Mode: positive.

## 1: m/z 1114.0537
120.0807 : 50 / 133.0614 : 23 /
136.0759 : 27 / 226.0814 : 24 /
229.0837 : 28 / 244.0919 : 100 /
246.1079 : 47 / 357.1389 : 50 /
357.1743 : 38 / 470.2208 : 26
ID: Small ions: 120.0807 C8H10N+. No confident formula. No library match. tR 7.0 min.

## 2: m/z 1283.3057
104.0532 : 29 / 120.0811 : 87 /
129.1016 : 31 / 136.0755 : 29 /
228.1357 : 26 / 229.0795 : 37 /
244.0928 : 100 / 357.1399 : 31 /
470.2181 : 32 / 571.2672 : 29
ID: Small ions: 120.0811 C8H10N+. No confident formula. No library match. tR 7.1 min.

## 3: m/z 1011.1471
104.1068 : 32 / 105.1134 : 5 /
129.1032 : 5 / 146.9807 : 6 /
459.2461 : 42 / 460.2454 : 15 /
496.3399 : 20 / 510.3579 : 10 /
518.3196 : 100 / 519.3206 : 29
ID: Small ions: 129.1032 C6H13N2O+, 105.1134 C3H13N4+, 104.1068 C5H14NO+. No confident formula. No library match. tR 8.7 min.

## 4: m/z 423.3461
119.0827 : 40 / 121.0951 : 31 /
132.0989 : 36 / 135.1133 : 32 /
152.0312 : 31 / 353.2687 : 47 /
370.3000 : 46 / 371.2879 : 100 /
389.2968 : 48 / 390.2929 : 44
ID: No confident formula. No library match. tR 8.6 min.

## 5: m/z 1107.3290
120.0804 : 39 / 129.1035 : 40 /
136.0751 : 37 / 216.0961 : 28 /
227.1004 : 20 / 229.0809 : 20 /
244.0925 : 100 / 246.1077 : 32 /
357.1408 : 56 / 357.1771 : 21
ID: Small ions: 120.0804 C8H10N+. No confident formula. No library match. tR 7.0 min.

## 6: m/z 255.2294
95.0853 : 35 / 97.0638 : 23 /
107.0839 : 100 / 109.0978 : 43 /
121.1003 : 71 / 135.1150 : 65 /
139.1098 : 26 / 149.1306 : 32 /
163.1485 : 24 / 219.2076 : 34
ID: Neutral losses: 2 H2O to 219.2076. Small ions: 95.0853 C7H11+. No confident formula. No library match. tR 10.6 min.

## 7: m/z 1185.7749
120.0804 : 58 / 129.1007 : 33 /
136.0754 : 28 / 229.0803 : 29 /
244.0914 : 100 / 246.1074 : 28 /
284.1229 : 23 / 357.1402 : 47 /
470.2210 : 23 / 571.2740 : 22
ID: Small ions: 120.0804 C8H10N+. No confident formula. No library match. tR 7.0 min.

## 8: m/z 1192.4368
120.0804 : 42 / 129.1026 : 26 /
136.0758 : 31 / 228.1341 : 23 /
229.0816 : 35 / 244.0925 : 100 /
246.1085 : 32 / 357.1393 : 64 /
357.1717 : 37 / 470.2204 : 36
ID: Small ions: 120.0804 C8H10N+. No confident formula. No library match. tR 7.0 min.

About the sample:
Organism: Homo sapiens
Mass spectrometer: maXis
Method: aqueous extract, maXis
Material: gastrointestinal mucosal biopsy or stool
Project: Human dataset
